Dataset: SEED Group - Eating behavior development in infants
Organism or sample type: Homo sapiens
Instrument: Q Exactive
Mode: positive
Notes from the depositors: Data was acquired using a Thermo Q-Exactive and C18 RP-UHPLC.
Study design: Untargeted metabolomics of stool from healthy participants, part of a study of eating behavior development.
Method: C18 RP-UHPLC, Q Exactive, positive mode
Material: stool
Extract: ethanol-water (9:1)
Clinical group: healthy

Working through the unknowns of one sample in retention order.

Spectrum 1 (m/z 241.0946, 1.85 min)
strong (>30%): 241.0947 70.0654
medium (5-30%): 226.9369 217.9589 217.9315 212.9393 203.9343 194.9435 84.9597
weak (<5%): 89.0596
Best ion formula, uncertain: C12H14N2NaO2+. Another ion of the same compound would help confirm this.

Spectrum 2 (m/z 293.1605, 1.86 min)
strong (>30%): 293.1605 [C14H21N4O3+ (precursor)] 147.0440 [C9H7O2+]
medium (5-30%): 275.1500 [C14H19N4O2+ (loss of H2O)] 216.1019 [C13H14NO2+ (loss of CH7N3O)] 129.1133 [C5H13N4+] 113.0709 [C5H9N2O+] 112.0869 [C5H10N3+] 70.0654 [C4H8N+]
weak (<5%): 148.0474 130.0972 [C5H12N3O+]
[M+H]+ of C14H20N4O3; a weak lead is N=C(N)NCC(O)CCNC(=O)C=Cc1ccc(O)cc1 or something close to it. Likely class: Cinnamic acids and derivatives.
Candidates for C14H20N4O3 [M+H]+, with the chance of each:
34% N=C(N)NCC(O)CCNC(=O)C=Cc1ccc(O)cc1
16% NC(N)=NCCC(O)CNC(=O)C=Cc1ccc(O)cc1
50% other

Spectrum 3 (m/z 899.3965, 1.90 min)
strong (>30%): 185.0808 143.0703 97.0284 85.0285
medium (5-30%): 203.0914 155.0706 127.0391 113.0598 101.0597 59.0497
Low-mass fragments fit 155.0706 C8H11O3+, 143.0703 C7H11O3+, 127.0391 C6H7O3+, 113.0598 C6H9O2+, 101.0597 C5H9O2+, 97.0284 C5H5O2+, 85.0285 C4H5O2+, 59.0497 C3H7O+.

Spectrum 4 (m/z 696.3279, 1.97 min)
strong (>30%): 143.0703 [C7H11O3+]
medium (5-30%): 243.1225 [C12H19O5+] 203.0915 [C9H15O5+] 185.0804 [C9H13O4+] 161.0810 [C7H13O4+] 113.0596 [C6H9O2+] 101.0597 [C5H9O2+] 97.0284 [C5H5O2+] 85.0285 [C4H5O2+] 59.0496 [C3H7O+]
Best ion formula, uncertain: C27H54NO19+.

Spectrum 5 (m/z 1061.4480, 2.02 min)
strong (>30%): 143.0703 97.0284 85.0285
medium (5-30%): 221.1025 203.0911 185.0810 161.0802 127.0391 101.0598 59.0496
Low-mass fragments fit 143.0703 C7H11O3+, 127.0391 C6H7O3+, 101.0598 C5H9O2+, 97.0284 C5H5O2+, 85.0285 C4H5O2+, 59.0496 C3H7O+.

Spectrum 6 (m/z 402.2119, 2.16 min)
strong (>30%): 402.2129 [C19H32NO8+ (precursor)] 202.1073 [C9H16NO4+] 103.0390 [C4H7O3+]
medium (5-30%): 281.1472 147.0651 [C6H11O4+] 145.0495 [C6H9O4+] 133.0861 123.1168 [C9H15+] 89.0598 [C4H9O2+] 87.0442 [C4H7O2+]
Ion C19H32NO8+, likely [M+H]+ of C19H31NO8; structure open.
Candidates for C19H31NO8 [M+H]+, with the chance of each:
22% CC1(C)CC(OC(=O)CCC(=O)O)CC(C)(C)N1CCOC(=O)CCC(=O)O (in silico)
78% other

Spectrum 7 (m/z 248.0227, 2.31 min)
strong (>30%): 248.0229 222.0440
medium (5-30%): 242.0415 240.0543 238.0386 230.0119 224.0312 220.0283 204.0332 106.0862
Likely calcium adduct ion: CaC10H10NO4+.

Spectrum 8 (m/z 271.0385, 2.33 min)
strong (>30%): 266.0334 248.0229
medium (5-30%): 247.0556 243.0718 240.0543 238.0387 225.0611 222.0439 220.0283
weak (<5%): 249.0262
Likely metal adduct ion.

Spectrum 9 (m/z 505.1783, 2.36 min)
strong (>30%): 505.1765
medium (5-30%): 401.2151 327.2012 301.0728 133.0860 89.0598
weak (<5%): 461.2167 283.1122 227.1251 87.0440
Low-mass fragments fit 89.0598 C4H9O2+, 87.0440 C4H7O2+. Possible markers: 89.0598 (polyethylene glycol unit).

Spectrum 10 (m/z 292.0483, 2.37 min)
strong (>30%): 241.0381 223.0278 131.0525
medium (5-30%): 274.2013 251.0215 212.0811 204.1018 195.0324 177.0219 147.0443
Candidate ion formulas, none certain: C10H14NO7S+ (score 0.66, explains 70%). The first would be C10H13NO7S as [M+H]+. If C10H14NO7S+: fragment formulas: 251.0215 C8H11O7S+, 223.0278 C7H11O6S+, 195.0324 C6H11O5S+, 177.0219 C6H9O4S+, 147.0443 C9H7O2+, 131.0525 C6H11OS+.

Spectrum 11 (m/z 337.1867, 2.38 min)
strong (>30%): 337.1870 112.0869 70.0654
Candidate ion formulas, none certain: C16H25N4O4+ (score 0.66, explains 80%). The first would be C16H24N4O4 as [M+H]+. If C16H25N4O4+: peaks explained: 112.0869 C5H10N3+, 70.0654 C4H8N+.

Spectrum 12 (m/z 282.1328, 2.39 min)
strong (>30%): 89.0597 [C4H9O2+] 87.0441 [C4H7O2+]
medium (5-30%): 206.0391 179.0703 [C10H11O3+] 137.0597 [C8H9O2+] 133.0859 104.0705 [C4H10NO2+] 88.0475 86.0601 [C4H8NO+]
weak (<5%): 177.1122 [C8H17O4+]
Ion C14H20NO5+, likely [M+H]+ of C14H19NO5; structure open.

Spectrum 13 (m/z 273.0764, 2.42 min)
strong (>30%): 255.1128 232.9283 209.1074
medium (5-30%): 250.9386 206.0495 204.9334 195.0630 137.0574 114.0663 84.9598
Low-mass fragments fit 114.0663 C4H8N3O+.

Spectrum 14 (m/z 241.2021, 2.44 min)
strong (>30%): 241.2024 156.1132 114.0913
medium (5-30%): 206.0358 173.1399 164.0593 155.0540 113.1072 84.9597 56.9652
Ion formula C12H25N4O+; adduct and structure open. A better scan would help confirm this.

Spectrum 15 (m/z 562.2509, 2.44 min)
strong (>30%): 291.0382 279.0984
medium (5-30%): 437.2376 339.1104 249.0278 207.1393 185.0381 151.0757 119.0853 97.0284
Low-mass fragments fit 151.0757 C9H11O2+, 119.0853 C9H11+, 97.0284 C5H5O2+.

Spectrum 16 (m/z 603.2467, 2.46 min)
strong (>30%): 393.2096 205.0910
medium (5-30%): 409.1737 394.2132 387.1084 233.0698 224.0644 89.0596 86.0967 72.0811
Low-mass fragments fit 89.0596 C4H9O2+, 86.0967 C5H12N+, 72.0811 C4H10N+. Possible markers: 89.0596 (polyethylene glycol unit), 86.0967 (leucine or isoleucine immonium).

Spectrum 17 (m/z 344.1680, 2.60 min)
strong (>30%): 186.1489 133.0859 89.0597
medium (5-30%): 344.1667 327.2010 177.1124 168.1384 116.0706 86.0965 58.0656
Low-mass fragments fit 168.1384 C10H18NO+, 116.0706 C5H10NO2+, 89.0597 C4H9O2+, 86.0965 C5H12N+, 58.0656 C3H8N+. Possible markers: 89.0597 (polyethylene glycol unit), 86.0965 (leucine or isoleucine immonium). Candidate ion formulas, none certain: C14H27NNaO7+ (score 0.11, explains 93%).

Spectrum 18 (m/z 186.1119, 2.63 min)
strong (>30%): 186.1124 [C9H16NO3+ (precursor)] 126.0913 [C7H12NO+ (loss of C2H4O2)]
medium (5-30%): 149.0234 140.1069 [C8H14NO+ (loss of CH2O2)] 119.0015 84.9598 83.0856 [C6H11+] 56.9652 55.0547 [C4H7+]
weak (<5%): 137.0123
Ion C9H16NO3+, likely [M+H]+ of C9H15NO3; structure open.

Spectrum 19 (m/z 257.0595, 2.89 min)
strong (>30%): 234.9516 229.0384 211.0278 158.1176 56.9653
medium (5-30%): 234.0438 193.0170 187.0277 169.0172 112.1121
No annotation.

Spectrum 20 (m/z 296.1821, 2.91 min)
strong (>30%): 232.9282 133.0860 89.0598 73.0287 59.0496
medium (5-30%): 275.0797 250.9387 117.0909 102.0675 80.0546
Low-mass fragments fit 117.0909 C6H13O2+, 89.0598 C4H9O2+, 73.0287 C3H5O2+, 59.0496 C3H7O+. Possible markers: 89.0598 (polyethylene glycol unit).

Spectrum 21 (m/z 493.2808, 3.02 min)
strong (>30%): 493.2832 [C28H37N4O4+ (precursor)] 265.0857 [C17H13O3+] 155.1178 [C8H15N2O+]
medium (5-30%): 251.0703 [C16H11O3+] 229.2023 [C11H25N4O+] 223.0595 [C9H9N3O4+•] 120.0572 [C8H8O+•] 119.0492 [C8H7O+] 112.1121 [C7H14N+] 98.0964 [C6H12N+]
[M+H]+ of C28H36N4O4; a weak lead is O=C1C2c3cc(ccc3OC2c2ccc(O)cc2)C2CC(O)=NCCCN1CCCCNCCCN2 or something close to it. Likely class: 2-arylbenzofuran flavonoids.
Candidates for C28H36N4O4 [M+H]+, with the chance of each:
35% O=C1C2c3cc(ccc3OC2c2ccc(O)cc2)C2CC(O)=NCCCN1CCCCNCCCN2
12% O=C1CC2NCCCNCCCCN(CCCN1)C(=O)C=Cc1ccc(O)c(c1)Oc1ccc2cc1
11% O=C1CC2NCCCNCCCCN(CCCN1)C(=O)C1c3c(cccc32)OC1c1ccc(O)cc1
6% O=C1CC2NCCCCNCCCN(CCCN1)C(=O)C1c3cc2ccc3OC1c1ccc(O)cc1
36% other

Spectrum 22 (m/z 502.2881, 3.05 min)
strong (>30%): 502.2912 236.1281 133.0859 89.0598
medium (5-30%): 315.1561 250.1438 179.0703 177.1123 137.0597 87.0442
Low-mass fragments fit 89.0598 C4H9O2+, 87.0442 C4H7O2+. Possible markers: 89.0598 (polyethylene glycol unit).

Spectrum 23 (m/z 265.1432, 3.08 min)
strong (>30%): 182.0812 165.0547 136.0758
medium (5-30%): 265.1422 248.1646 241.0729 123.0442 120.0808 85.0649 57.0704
Low-mass fragments fit 123.0442 C7H7O2+, 120.0808 C8H10N+, 85.0649 C5H9O+, 57.0704 C4H9+.

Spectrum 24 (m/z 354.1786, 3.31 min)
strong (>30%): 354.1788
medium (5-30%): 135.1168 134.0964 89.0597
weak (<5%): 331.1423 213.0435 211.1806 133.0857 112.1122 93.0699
Low-mass fragments fit 135.1168 C10H15+, 134.0964 C9H12N+, 112.1122 C7H14N+, 93.0699 C7H9+, 89.0597 C4H9O2+. Possible markers: 89.0597 (polyethylene glycol unit).

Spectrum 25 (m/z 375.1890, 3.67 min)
strong (>30%): 375.1892 [C18H28N2NaO5+ (precursor)] 204.0631 [C9H11NNaO3+]
medium (5-30%): 301.1537 [C17H21N2O3+ (loss of CH7NaO2)] 166.1227 [C10H16NO+] 148.0734 [C7H11NNaO+] 133.0860 89.0597 73.0286 [C3H5O2+]
weak (<5%): 135.1169 [C10H15+] 115.0752 [C6H11O2+]
Best ion formula, uncertain: C18H28N2NaO5+. Another ion of the same compound would help confirm this.

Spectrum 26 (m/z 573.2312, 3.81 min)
strong (>30%): 459.1988 [C23H32NaO8+] 202.1062 133.0858 89.0597 [C4H9O2+]
medium (5-30%): 573.2293 [C28H38NaO11+ (precursor)] 529.2391 [C27H38NaO9+ (loss of CO2)] 438.2337 437.8987 201.1117 [C10H17O4+] 87.0442 [C4H7O2+]
Best ion formula, uncertain: C28H38NaO11+. Another ion of the same compound would help confirm this.

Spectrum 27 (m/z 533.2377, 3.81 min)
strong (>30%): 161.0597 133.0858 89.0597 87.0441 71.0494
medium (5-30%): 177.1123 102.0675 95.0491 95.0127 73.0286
Candidate ion formulas, none certain: C28H37O10+ (score 0.76, explains 96%). If C28H37O10+: fragment formulas: 177.1123 C8H17O4+, 161.0597 C10H9O2+, 95.0491 C6H7O+, 95.0127 C5H3O2+, 89.0597 C4H9O2+, 87.0441 C4H7O2+, 73.0286 C3H5O2+, 71.0494 C4H7O+.

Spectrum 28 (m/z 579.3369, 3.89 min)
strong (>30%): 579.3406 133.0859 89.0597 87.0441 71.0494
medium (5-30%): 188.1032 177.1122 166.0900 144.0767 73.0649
Low-mass fragments fit 144.0767 C5H10N3O2+, 89.0597 C4H9O2+, 87.0441 C4H7O2+, 73.0649 C4H9O+, 71.0494 C4H7O+. Possible markers: 89.0597 (polyethylene glycol unit).

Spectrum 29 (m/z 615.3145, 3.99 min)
strong (>30%): 615.3157 [C33H44N4NaO6+ (precursor)] 366.1539 202.0838 [C10H13NNaO2+] 190.0837 [C9H13NNaO2+] 89.0597
medium (5-30%): 490.2308 [C26H33N3NaO5+] 325.1520 313.1516 148.0733 [C7H11NNaO+] 73.0287 [C3H5O2+]
[M+Na]+ of C33H44N4O6; best candidate, uncertain: Urobilinogen, CCC1=C(C)C(Cc2[nH]c(Cc3[nH]c(CC4NC(=O)C(C)=C4CC)c(C)c3CCC(=O)O)c(CCC(=O)O)c2C)NC1=O. Likely class: Tetrapyrroles and derivatives.
Candidates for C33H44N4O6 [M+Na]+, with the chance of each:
62% Urobilinogen, CCC1=C(C)C(Cc2[nH]c(Cc3[nH]c(CC4NC(=O)C(C)=C4CC)c(C)c3CCC(=O)O)c(CCC(=O)O)c2C)NC1=O
4% CCC1=C(C)C(Cc2[nH]c(Cc3[nH]c(CC4NC(=O)C(CC)=C4C)c(C)c3CCC(=O)O)c(CCC(=O)O)c2C)NC1=O
34% other

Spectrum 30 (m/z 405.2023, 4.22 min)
strong (>30%): 301.1539 [C17H21N2O3+] 149.0961 [C10H13O+]
medium (5-30%): 405.1972 [C21H29N2O6+ (precursor)] 375.0706 303.0929 302.1588 269.1374 [C14H21O5+] 209.1172 [C12H17O3+] 107.0855 [C8H11+] 73.0286 [C3H5O2+]
Best ion formula, uncertain: C21H29N2O6+.

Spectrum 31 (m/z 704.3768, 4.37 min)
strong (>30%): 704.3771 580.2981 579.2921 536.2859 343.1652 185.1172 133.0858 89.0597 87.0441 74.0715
Low-mass fragments fit 89.0597 C4H9O2+, 87.0441 C4H7O2+, 74.0715 C2H8N3+. Possible markers: 89.0597 (polyethylene glycol unit).

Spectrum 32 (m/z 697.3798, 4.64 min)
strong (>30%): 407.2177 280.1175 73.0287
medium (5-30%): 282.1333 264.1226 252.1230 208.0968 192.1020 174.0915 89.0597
Low-mass fragments fit 89.0597 C4H9O2+, 73.0287 C3H5O2+. Possible markers: 89.0597 (polyethylene glycol unit).

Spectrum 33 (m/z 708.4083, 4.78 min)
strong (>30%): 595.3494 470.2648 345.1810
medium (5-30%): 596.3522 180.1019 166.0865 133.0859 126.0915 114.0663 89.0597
Low-mass fragments fit 166.0865 C9H12NO2+, 126.0915 C7H12NO+, 114.0663 C4H8N3O+, 89.0597 C4H9O2+. Possible markers: 89.0597 (polyethylene glycol unit).

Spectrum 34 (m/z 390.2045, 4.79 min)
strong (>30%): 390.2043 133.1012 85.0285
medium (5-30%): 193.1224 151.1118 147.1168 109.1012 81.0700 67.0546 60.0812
Low-mass fragments fit 151.1118 C10H15O+, 147.1168 C11H15+, 109.1012 C8H13+, 85.0285 C4H5O2+, 81.0700 C6H9+, 67.0546 C5H7+, 60.0812 C3H10N+. Possible markers: 85.0285 (the acylcarnitine marker). Candidate ion formulas, none certain: C25H28NO3+ (score 0.10, explains 93%).
